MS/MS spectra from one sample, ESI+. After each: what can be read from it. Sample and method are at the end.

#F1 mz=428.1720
89.030,11 105.018,15[C4HN4+] 121.102,9[C9H13+] 130.063,9 133.111,10
147.067,9[C7H7N4+] 154.065,11[C11H8N+] 159.094,21 167.888,11 171.092,100[C11H11N2+]
172.093,12 177.093,15 178.025,14[C7H4N3O3+] 185.175,13 199.085,62[C12H11N2O+]
200.088,9 201.098,9[C7H13N4O3+] 210.150,16 213.104,12 217.119,13
228.071,9 228.110,10[C8H14N5O3+] 228.969,10 230.096,24[C17H12N+] 231.089,11
235.147,11[C18H19+] 241.073,10 241.181,12 242.086,9 273.189,13
277.140,10 286.965,10 292.980,10 330.299,10 339.004,10
411.274,10
Annotation: Ion formula C24H22N5O3+; adduct and structure open. Class: Diazanaphthalenes. (p = 0.96). Observed at 4.8 min.
Chance of each structure for C24H23N5O4 [M+H-H2O]+: Fumiquinazoline a, CC1NC2N(C1=O)c1ccccc1C2(O)CC1C(O)=NC(C)c2nc3ccccc3c(=O)n21: 0.30; not listed: 0.70

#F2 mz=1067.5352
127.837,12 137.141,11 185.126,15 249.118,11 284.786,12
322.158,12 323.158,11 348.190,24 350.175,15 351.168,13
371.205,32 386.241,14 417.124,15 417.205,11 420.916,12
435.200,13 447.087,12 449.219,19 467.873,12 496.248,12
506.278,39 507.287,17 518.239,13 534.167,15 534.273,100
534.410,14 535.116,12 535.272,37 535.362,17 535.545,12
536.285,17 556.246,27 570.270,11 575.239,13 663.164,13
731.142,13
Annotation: Best ion formula, uncertain: C58H71N10O10+. Another ion of the same compound would help confirm this. Some main peaks are unassigned, so the spectrum may be mixed. Observed at 5.4 min.

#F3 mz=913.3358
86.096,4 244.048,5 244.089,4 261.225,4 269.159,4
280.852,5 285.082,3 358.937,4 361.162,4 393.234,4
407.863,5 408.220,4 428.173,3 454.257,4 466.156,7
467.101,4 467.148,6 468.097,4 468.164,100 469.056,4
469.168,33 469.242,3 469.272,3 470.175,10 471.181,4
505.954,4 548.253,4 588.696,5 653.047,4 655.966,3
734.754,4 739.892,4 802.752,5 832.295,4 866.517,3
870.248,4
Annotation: [2M+Na]+ of C24H23N5O4; best candidate, uncertain: Fumiquinazoline a, CC1NC2N(C1=O)c1ccccc1C2(O)CC1C(O)=NC(C)c2nc3ccccc3c(=O)n21. Another ion of the same compound would help confirm this. (p = 0.53). Observed at 4.8 min.

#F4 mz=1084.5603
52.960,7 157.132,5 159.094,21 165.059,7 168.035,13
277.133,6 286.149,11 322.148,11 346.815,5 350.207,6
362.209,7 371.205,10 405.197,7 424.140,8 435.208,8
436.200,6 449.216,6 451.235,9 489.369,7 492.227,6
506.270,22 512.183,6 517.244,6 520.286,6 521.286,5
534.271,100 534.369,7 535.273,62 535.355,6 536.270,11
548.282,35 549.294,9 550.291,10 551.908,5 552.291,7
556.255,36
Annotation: Ion formula C58H74N11O10+; adduct and structure open. Another ion of the same compound would help confirm this. Some main peaks are unassigned, so the spectrum may be mixed. Observed at 5.4 min.

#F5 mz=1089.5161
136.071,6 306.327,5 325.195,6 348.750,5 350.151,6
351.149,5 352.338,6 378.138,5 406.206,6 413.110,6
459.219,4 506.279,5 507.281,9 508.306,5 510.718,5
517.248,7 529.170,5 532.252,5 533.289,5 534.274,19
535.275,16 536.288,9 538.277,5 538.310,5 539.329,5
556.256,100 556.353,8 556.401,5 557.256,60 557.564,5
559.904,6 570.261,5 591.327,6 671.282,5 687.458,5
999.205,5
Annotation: Ion formula C58H70N10NaO10+; adduct and structure open. Another ion of the same compound would help confirm this. Some main peaks are unassigned, so the spectrum may be mixed. Observed at 5.4 min.

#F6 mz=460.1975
84.079,9[C5H10N+] 103.089,8 118.063,8 137.127,7 138.018,7[C6H4NO3+]
144.083,7 154.064,7[C11H8N+] 156.079,8[C11H10N+] 157.077,7 167.070,10[C9H11O3+]
170.077,11 171.088,11 172.089,9 185.107,100[C12H13N2+] 185.148,15
186.111,21 193.125,9 212.750,8 213.102,29[C13H13N2O+] 214.107,11
225.099,7 228.075,7[C12H10N3O2+] 230.092,22[C12H12N3O2+] 231.089,8 242.089,10[C8H12N5O4+]
242.120,8 243.130,10 244.111,19[C18H14N+] 246.012,13 250.151,11
253.115,8 270.197,7 284.183,10 298.216,10 357.135,7[C21H17N4O2+]
372.017,7
Annotation: C25H26N5O4+; most likely C25H25N5O4 as [M+H]+. No structure assigned. (p = 0.80). Observed at 5.1 min.
Chance of each structure for C25H25N5O4 [M+H]+: CC1NC(=O)C(CC2(O)c3ccccc3N3C(=O)C(C)(C)NC32)n2c1nc1ccccc1c2=O: 0.19; CC1NC(=O)C(CC2(O)c3ccccc3N3C(=O)C(C)N(C)C32)n2c1nc1ccccc1c2=O (in silico): 0.03; not listed: 0.78

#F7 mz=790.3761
91.037,17 103.054,14[C8H7+] 105.070,39[C8H9+] 106.074,10 121.064,20[C8H9O+]
129.054,12[C6H9O3+] 164.918,15 176.036,10 184.071,13 197.090,11
247.154,10[C12H23O5+] 247.238,11 263.211,11 267.123,21[C14H19O5+] 281.109,11
282.279,22[C18H36NO+] 323.916,14 376.107,11 386.311,13 387.185,42[C15H31O11+]
404.200,18[C29H26NO+] 406.234,10[C26H32NO3+] 409.159,100[C31H21O+] 409.225,13 410.156,12[C23H24NO6+]
412.730,11 467.150,15 476.325,10 520.976,17 531.247,15
570.265,15[C31H40NO9+] 571.273,16[C28H43O12+] 605.541,24 608.195,16 754.023,12
788.451,13
Annotation: Best ion formula, uncertain: C44H56NO12+. Another ion of the same compound would help confirm this. (p = 0.68). Observed at 5.7 min.

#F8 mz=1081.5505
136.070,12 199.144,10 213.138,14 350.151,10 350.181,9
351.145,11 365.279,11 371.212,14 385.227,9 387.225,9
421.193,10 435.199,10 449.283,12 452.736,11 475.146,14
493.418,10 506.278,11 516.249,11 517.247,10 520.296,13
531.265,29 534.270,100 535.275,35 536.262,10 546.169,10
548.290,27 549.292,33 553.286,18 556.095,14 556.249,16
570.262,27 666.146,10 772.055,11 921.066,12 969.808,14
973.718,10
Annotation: Best ion formula, uncertain: C59H73N10O10+. Some main peaks are unassigned, so the spectrum may be mixed. Observed at 5.4 min.

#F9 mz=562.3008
89.045,14 130.065,14[C9H8N+] 136.076,52[C8H10NO+] 158.083,14 159.091,100[C10H11N2+]
170.061,15 170.103,16[C6H12N5O+] 185.165,24[C10H21N2O+] 187.098,33 190.927,15
191.082,27[C10H11N2O2+] 199.141,47 210.186,14[C13H24NO+] 213.882,13 216.170,14[C10H22N3O2+]
241.132,24[C15H17N2O+] 249.205,15 258.161,41 258.207,15[C14H28NO3+] 272.135,34[C10H18N5O4+]
273.181,19[C13H25N2O4+] 286.155,21[C16H20N3O2+] 300.164,33[C12H22N5O4+] 322.154,27[C19H20N3O2+] 340.197,19[C15H26N5O4+]
350.150,78[C20H20N3O3+] 350.203,18[C18H28N3O4+] 357.213,14 359.200,15[C25H27O2+] 360.007,15
362.213,16[C24H28NO2+] 376.231,22[C19H30N5O3+] 385.223,41 417.189,14[C24H25N4O3+] 449.224,22[C30H29N2O2+]
548.293,16
Annotation: Best ion formula, uncertain: C31H40N5O5+. (p = 0.53). Observed at 5.7 min.

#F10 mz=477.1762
77.037,14 87.099,12 91.057,17 123.098,15 130.064,22[C9H8N+]
136.078,16 146.065,16 158.059,100[C10H8NO+] 169.077,18 171.066,13
171.094,12 173.074,16 173.110,14 175.040,13 189.067,21
195.814,16 201.064,17[C11H9N2O2+] 214.062,14 228.118,13 229.056,19[C7H9N4O5+]
240.141,14 241.060,39[C13H9N2O3+] 244.971,12 245.148,14 249.164,14[C19H21+]
266.079,17[C16H12NO3+] 272.102,12[C14H14N3O3+] 282.112,12[C17H16NO3+] 312.077,13[C19H10N3O2+] 315.146,15
316.068,13 328.114,21[C18H18NO5+] 331.118,15[C19H15N4O2+] 375.107,17[C20H15N4O4+] 427.142,14[C24H19N4O4+ (loss of CH6O2)]
433.141,12[C24H21N2O6+ (loss of CH4N2)]
Annotation: Likely C#CCN(Cc1ccc2nc(C)[nH]c(=O)c2c1)c1ccc(C(=O)NC(CCC(=O)O)C(=O)O)cc1 (C25H24N4O6, [M+H]+). (p = 0.73). Observed at 5.4 min.
Chance of each structure for C25H24N4O6 [M+H]+: C#CCN(Cc1ccc2nc(C)[nH]c(=O)c2c1)c1ccc(C(=O)NC(CCC(=O)O)C(=O)O)cc1: 0.73; not listed: 0.27

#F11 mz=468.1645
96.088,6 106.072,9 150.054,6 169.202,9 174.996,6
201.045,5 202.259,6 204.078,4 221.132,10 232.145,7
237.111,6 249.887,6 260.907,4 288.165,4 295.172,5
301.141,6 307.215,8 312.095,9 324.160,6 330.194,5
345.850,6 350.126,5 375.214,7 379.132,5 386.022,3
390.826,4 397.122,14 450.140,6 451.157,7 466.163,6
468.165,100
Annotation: Best ion formula, uncertain: C24H23N5NaO4+. Another ion of the same compound would help confirm this. Observed at 4.8 min.

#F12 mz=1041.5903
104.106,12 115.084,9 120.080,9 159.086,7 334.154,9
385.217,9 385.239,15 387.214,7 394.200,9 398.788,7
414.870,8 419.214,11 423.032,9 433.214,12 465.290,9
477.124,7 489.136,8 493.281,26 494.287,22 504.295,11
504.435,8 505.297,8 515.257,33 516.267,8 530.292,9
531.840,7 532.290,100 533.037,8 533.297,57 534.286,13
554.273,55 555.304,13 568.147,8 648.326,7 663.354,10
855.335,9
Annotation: Low-mass fragments fit 120.080 C8H10N+, 104.106 C5H14NO+. No formula scored well. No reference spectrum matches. Observed at 6.3 min.

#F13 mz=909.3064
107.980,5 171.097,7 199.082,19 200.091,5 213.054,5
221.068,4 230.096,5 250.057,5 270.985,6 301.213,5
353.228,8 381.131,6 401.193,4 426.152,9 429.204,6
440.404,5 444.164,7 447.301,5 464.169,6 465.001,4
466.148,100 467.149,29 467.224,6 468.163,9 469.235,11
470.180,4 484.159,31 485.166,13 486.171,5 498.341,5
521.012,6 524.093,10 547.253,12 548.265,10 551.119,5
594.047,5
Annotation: Best ion formula, uncertain: C48H42N10NaO8+. Another ion of the same compound would help confirm this. (p = 0.52). Observed at 5.0 min.

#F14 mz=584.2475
106.028,11[C6H4NO+] 130.074,9 145.101,9[C11H13+] 148.042,22 159.137,10[C9H19O2+]
169.103,9 171.117,20[C13H15+] 173.123,10 185.129,9 185.143,12
190.040,9 202.053,27 202.080,9 204.146,12 239.140,20
240.083,12 242.077,12 265.122,22[C18H17O2+] 279.085,9[C14H15O6+] 283.133,24[C18H19O3+]
318.109,13 320.130,9[C20H18NO3+] 325.141,14[C20H21O4+] 325.213,11[C22H29O2+] 326.149,9
344.125,14[C22H18NO3+] 344.150,9[C19H22NO5+] 386.178,16[C18H28NO8+] 387.171,11[C29H23O+] 404.187,14[C25H26NO4+]
445.113,9[C22H21O10+] 446.200,17[C20H32NO10+] 506.893,9 566.238,12[C31H36NO9+ (loss of H2O)] 581.904,10
584.246,100[precursor]
Annotation: Ion formula C31H38NO10+; adduct and structure open. (p = 1.00). Observed at 5.6 min.

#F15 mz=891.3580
113.003,7 122.964,7 171.088,11[C6H11N4O2+] 185.105,9 199.086,67[C12H11N2O+]
200.090,9 218.977,8 228.071,6 230.093,51 231.095,6
252.104,7 261.113,6 313.223,7[C15H29N4O3+] 332.173,6 336.308,8
359.193,8 366.212,7 390.751,7 411.168,7 426.150,8
427.141,9 428.174,100 428.241,8 429.175,44 430.178,7
431.237,9 446.182,28 447.188,9 466.142,9 468.167,16
547.351,7 583.114,9 597.108,6 780.164,8 809.983,8
828.057,6
Annotation: Best ion formula, uncertain: C48H47N10O8+. Another ion of the same compound would help confirm this. (p = 0.53). Observed at 4.8 min.

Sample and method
Organism listed for the study: Homo sapiens
Mass spectrometer: maXis
Preparation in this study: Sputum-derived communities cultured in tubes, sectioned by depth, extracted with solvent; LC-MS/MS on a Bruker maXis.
Material: sputum culture section
Treatment: untreated
Dataset: 3D WinCF Tubes
Tags: cystic fibrosis
